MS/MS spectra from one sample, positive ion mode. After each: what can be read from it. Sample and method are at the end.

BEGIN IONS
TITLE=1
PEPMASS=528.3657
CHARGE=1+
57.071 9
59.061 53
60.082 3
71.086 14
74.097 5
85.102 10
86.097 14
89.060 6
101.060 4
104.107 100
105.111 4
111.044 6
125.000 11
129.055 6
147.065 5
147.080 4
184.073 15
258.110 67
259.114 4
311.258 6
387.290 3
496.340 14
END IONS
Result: Neutral losses: CH4O to 496.340. By mass alone: 104.107 C5H14NO+, 89.060 C4H9O2+, 86.097 C5H12N+, 85.102 C6H13+, 71.086 C5H11+, 59.061 C2H7N2+, 57.071 C4H9+. Commonly read as 104.107 (choline), though other structures fit. Observed at 74 s.

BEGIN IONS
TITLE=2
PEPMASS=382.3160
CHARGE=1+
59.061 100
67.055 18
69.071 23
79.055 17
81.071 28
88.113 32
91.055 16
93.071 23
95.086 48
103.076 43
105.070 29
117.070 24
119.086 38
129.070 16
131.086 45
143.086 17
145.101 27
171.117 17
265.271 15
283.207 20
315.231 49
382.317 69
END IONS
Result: By mass alone: 171.117 C13H15+, 145.101 C11H13+, 143.086 C11H11+, 131.086 C10H11+, 129.070 C10H9+, 119.086 C9H11+, 117.070 C9H9+, 105.070 C8H9+, 95.086 C7H11+, 93.071 C7H9+, 91.055 C7H7+, 88.113 C5H14N+, 81.071 C6H9+, 79.055 C6H7+, 69.071 C5H9+, 67.055 C5H7+, 59.061 C2H7N2+. Commonly read as 91.055 (benzyl or tropylium), though other structures fit. Observed at 80 s.

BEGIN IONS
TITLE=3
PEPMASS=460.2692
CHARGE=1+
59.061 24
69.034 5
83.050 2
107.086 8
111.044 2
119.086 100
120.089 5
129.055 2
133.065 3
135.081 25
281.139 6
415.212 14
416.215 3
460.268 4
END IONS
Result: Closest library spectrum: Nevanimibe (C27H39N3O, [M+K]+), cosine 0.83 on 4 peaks; too weak to name it. Neutral losses: C2H7N to 415.212. By mass alone: 119.086 C9H11+, 107.086 C8H11+, 59.061 C2H7N2+. Observed at 81 s.

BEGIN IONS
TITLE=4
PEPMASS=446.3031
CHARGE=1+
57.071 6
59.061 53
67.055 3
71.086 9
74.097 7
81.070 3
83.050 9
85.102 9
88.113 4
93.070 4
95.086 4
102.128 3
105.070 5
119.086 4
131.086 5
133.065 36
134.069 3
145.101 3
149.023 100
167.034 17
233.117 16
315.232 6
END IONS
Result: By mass alone: 85.102 C6H13+, 74.097 C4H12N+, 71.086 C5H11+, 59.061 C2H7N2+, 57.071 C4H9+. Observed at 78 s.

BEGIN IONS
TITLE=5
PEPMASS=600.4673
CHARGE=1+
59.061 11
87.045 7 C4H7O2+
89.060 100 C4H9O2+
90.064 3
104.107 4
133.086 47 C6H13O3+
134.090 2
177.112 15 C8H17O4+
221.138 3
371.229 2
415.254 50 C18H39O10+
416.258 7
600.468 18 C30H66NO10+ precursor
END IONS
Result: [M+NH4]+ of C30H62O10; probably Polidocanol, CCCCCCCCCCCCOCCOCCOCCOCCOCCOCCOCCOCCOCCO or a near isomer. Class: Organooxygen compounds. Estimated probability 0.72. Observed at 83 s.
Candidates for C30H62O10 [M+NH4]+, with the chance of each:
- Polidocanol, CCCCCCCCCCCCOCCOCCOCCOCCOCCOCCOCCOCCOCCO, p=72%
- other, p=28%

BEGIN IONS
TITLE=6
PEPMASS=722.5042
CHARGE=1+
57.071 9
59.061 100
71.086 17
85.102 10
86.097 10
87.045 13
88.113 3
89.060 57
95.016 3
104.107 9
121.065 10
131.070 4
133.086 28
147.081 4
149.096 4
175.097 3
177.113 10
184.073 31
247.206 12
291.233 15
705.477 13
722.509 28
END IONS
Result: By mass alone: 104.107 C5H14NO+, 89.060 C4H9O2+, 87.045 C4H7O2+, 86.097 C5H12N+, 85.102 C6H13+, 71.086 C5H11+, 59.061 C2H7N2+, 57.071 C4H9+. Commonly read as 89.060 (polyethylene glycol unit), though other structures fit. Observed at 76 s.

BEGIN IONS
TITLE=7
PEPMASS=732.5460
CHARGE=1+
59.061 6
86.097 2
87.045 12 C4H7O2+
89.060 100 C4H9O2+
131.071 4
133.086 49 C6H13O3+
177.112 16 C8H17O4+
184.073 10
221.139 3
459.279 2
547.333 34 C24H51O13+
548.336 6
732.547 26 C36H78NO13+ precursor
END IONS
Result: [M+NH4]+ of C36H74O13; a weak lead is CCCCCCCCCCCCOCCOCCOCCOCCOCCOCCOCCOCCOCCOCCOCCOCCO or something close to it. Class: Organooxygen compounds. Estimated probability 0.57. Observed at 79 s.
Candidates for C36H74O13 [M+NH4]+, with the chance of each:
- CCCCCCCCCCCCOCCOCCOCCOCCOCCOCCOCCOCCOCCOCCOCCOCCO, p=57%
- CCCCCCCCCCCCC(O)COCCOCCOCCOCCOCCOCCOCCOCCOCCOCCOCCO, p=3%
- other, p=40%

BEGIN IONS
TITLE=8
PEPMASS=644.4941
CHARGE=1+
59.061 6
87.045 7 C4H7O2+
89.060 100 C4H9O2+
133.086 50 C6H13O3+
177.112 13 C8H17O4+
221.138 3
459.280 44 C20H43O11+
460.283 5
644.493 22 C32H70NO11+ precursor
END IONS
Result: Ion C32H70NO11+, likely [M+NH4]+ of C32H66O11; structure open. Class: Organooxygen compounds. Estimated probability 0.90. Observed at 82 s.
Candidates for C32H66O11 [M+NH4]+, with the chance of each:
- CCCCCCCCCCCCOCCOCCOCCOCCOCCOCCOCCOCCOCCOCCO, p=37%
- CC(C)CC(C)CC(CC(C)C)OCCOCCOCCOCCOCCOCCOCCOCCOCCOCCO, p=6%
- CCCCCCCCCCC(C)OCCOCCOCCOCCOCCOCCOCCOCCOCCOCCO (in silico), p=4%
- other, p=53%

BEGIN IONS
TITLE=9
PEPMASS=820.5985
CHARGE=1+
59.061 5
77.006 2
86.097 5
87.045 14 C4H7O2+
89.060 100 C4H9O2+
95.016 3
104.108 5
131.071 4 C6H11O3+
133.086 52 C6H13O3+
147.047 5
177.112 18 C8H17O4+
184.073 16
221.139 3
635.385 26 C28H59O15+
636.386 5
820.598 28 C40H86NO15+ precursor
END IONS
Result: Best ion formula, uncertain: C40H86NO15+. Estimated probability 0.61. Observed at 80 s.
Candidates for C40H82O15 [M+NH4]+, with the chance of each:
- CCCCCCCCCCCCOCCOCCOCCOCCOCCOCCOCCOCCOCCOCCOCCOCCOCCOCCO, p=33%
- other, p=67%

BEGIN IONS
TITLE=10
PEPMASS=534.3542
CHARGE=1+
59.061 100
60.065 3
60.082 5 C3H10N+
86.097 20 C5H12N+
88.113 6 C5H14N+
104.107 10 C5H14NO+
139.016 17 C3H8O4P+
184.073 13
198.089 67 C6H17NO4P+
199.094 2
534.356 19 C27H53NO7P+ precursor
END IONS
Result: Best ion formula, uncertain: C27H53NO7P+. Class: Glycerophospholipids. Estimated probability 0.61. Observed at 78 s.

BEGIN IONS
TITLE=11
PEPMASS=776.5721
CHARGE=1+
59.061 4
73.065 3
87.045 13 C4H7O2+
89.060 100 C4H9O2+
90.064 2
95.016 3
104.107 3
131.071 2
133.086 50 C6H13O3+
147.047 3
175.097 3
177.112 15 C8H17O4+
184.073 8
221.139 4
591.359 30 C26H55O14+
592.362 5
776.573 21 C38H82NO14+ precursor
END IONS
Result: Best ion formula, uncertain: C38H82NO14+. Class: Organooxygen compounds. Estimated probability 0.50. Observed at 79 s.
Candidates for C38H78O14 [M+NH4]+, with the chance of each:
- CCCCCCCCCCCCOCCOCCOCCOCCOCCOCCOCCOCCOCCOCCOCCOCCOCCO, p=42%
- other, p=58%

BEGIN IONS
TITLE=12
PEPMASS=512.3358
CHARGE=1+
57.071 14 C4H9+
59.061 37
60.082 9 C3H10N+
71.086 22 C5H11+
74.097 3
83.050 3
85.102 12 C6H13+
86.097 30 C5H12N+
88.113 4 C5H14N+
101.060 8 C5H9O2+
104.107 56 C5H14NO+
111.045 8 C6H7O2+
125.000 12 C2H6O4P+
129.055 8 C6H9O3+
139.016 7 C3H8O4P+
147.065 4 C6H11O4+
184.073 100
185.077 3
198.089 5 C6H17NO4P+
311.258 5 C19H35O3+
494.325 4
512.334 20 C24H51NO8P+ precursor
END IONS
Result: Tentatively the lipid LPC 16:0;O (C24H50NO8P, [M+H]+). Estimated probability 0.92. Observed at 76 s.

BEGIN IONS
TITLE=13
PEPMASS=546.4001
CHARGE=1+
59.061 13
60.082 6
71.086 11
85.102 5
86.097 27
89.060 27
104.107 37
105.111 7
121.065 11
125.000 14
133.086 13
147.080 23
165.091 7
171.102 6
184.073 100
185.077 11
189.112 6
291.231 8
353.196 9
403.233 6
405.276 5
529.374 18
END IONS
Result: Neutral losses: NH3 to 529.374. By mass alone: 104.107 C5H14NO+, 89.060 C4H9O2+, 86.097 C5H12N+, 85.102 C6H13+, 71.086 C5H11+, 60.082 C3H10N+, 59.061 C2H7N2+. Commonly read as 104.107 (choline), 89.060 (polyethylene glycol unit), though other structures fit. Observed at 79 s.

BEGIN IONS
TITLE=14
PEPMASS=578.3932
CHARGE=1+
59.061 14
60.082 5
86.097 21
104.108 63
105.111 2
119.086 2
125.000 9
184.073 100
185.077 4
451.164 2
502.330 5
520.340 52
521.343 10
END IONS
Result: By mass alone: 104.108 C5H14NO+, 86.097 C5H12N+, 60.082 C3H10N+, 59.061 C2H7N2+. Commonly read as 104.108 (choline), though other structures fit. Observed at 74 s.

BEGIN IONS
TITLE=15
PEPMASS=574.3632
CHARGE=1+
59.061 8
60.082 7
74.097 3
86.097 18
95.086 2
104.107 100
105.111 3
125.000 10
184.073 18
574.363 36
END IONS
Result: By mass alone: 104.107 C5H14NO+, 86.097 C5H12N+, 60.082 C3H10N+, 59.061 C2H7N2+. Commonly read as 104.107 (choline), though other structures fit. Observed at 81 s.

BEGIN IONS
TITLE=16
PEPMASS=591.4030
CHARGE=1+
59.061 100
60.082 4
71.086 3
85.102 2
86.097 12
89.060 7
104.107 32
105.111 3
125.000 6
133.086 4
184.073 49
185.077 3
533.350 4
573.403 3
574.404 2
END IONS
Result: By mass alone: 104.107 C5H14NO+, 89.060 C4H9O2+, 86.097 C5H12N+, 59.061 C2H7N2+. Commonly read as 104.107 (choline), though other structures fit. Observed at 81 s.

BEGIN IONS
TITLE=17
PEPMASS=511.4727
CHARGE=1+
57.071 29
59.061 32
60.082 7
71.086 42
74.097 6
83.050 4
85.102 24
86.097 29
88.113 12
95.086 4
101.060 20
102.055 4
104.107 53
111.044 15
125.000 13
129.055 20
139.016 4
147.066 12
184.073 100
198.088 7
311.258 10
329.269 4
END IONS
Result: By mass alone: 104.107 C5H14NO+, 88.113 C5H14N+, 86.097 C5H12N+, 85.102 C6H13+, 74.097 C4H12N+, 71.086 C5H11+, 60.082 C3H10N+, 59.061 C2H7N2+, 57.071 C4H9+. Commonly read as 104.107 (choline), though other structures fit. Observed at 77 s.

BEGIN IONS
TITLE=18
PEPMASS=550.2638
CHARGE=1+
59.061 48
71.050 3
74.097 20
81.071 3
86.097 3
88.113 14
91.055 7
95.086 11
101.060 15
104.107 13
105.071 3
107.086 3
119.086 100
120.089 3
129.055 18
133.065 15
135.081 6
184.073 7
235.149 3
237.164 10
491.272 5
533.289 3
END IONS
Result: By mass alone: 119.086 C9H11+, 104.107 C5H14NO+, 95.086 C7H11+, 91.055 C7H7+, 88.113 C5H14N+, 74.097 C4H12N+, 59.061 C2H7N2+. Observed at 83 s.

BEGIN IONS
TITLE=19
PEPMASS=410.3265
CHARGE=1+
59.061 100
67.055 13 C5H7+
69.071 10 C5H9+
71.050 27 C4H7O+
74.097 91 C4H12N+
79.055 15 C6H7+
81.071 17 C6H9+
83.086 10 C6H11+
91.055 15 C7H7+
93.070 19 C7H9+
95.086 15 C7H11+
99.045 21 C5H7O2+
105.070 13 C8H9+
117.070 13 C9H9+
119.086 28 C9H11+
131.070 14 C6H11O3+
131.086 11 C10H11+
133.102 10 C10H13+
145.086 11 C7H13O3+
193.123 11 C12H17O2+
283.205 13
315.233 25 C21H31O2+ loss of C3H13NO2
END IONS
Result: Best ion formula, uncertain: C24H44NO4+. This ion alone may not settle the call. Estimated probability 0.69. Observed at 75 s.

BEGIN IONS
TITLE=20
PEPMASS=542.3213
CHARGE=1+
57.071 4 C4H9+
59.061 100
67.055 4 C5H7+
71.074 3
71.086 5 C5H11+
74.097 5 C4H12N+
81.070 4
86.097 20 C5H12N+
88.113 3
89.060 12
95.086 5 C7H11+
104.107 95 C5H14NO+
133.086 5
146.982 18 C2H5NaO4P+
147.080 3
184.074 4
258.111 3
337.275 5 C21H37O3+
483.249 40 C23H41NaO7P+ loss of C3H9N
484.253 7
525.403 3
542.322 57 C26H50NNaO7P+ precursor
END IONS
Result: The ion is C26H50NNaO7P+. Class: Glycerophospholipids. Estimated probability 0.96. Observed at 82 s.

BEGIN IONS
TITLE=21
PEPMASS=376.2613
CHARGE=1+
59.061 24
60.045 11 C2H6NO+
67.055 12 C5H7+
69.071 18 C5H9+
81.071 22 C6H9+
83.086 20 C6H11+
93.071 7 C7H9+
95.086 23 C7H11+
97.102 16 C7H13+
109.102 15 C8H13+
123.117 9 C9H15+
142.159 10 C9H20N+
245.226 8 C18H29+
252.268 11 C17H34N+
263.236 16 C18H31O+
280.263 57 C18H34NO+ loss of C2H5ClO2
281.269 7
316.240 13 C18H35ClNO+ loss of C2H4O2
322.274 25 C20H36NO2+ loss of H3ClO
358.251 100 C20H37ClNO2+ loss of H2O
359.254 18
376.260 13 C20H39ClNO3+ precursor
END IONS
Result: Best ion formula, uncertain: C20H39ClNO3+. Estimated probability 0.54. Observed at 76 s.

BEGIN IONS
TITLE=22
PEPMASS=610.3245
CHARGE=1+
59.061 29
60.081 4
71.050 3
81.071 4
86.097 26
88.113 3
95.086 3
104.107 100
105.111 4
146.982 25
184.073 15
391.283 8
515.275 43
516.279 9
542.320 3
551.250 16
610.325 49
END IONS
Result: By mass alone: 104.107 C5H14NO+, 86.097 C5H12N+, 59.061 C2H7N2+. Commonly read as 104.107 (choline), though other structures fit. Observed at 74 s.

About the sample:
Organism: Homo sapiens
Extract: chloroform/methanol (2:1)
Material: plasma
Dataset: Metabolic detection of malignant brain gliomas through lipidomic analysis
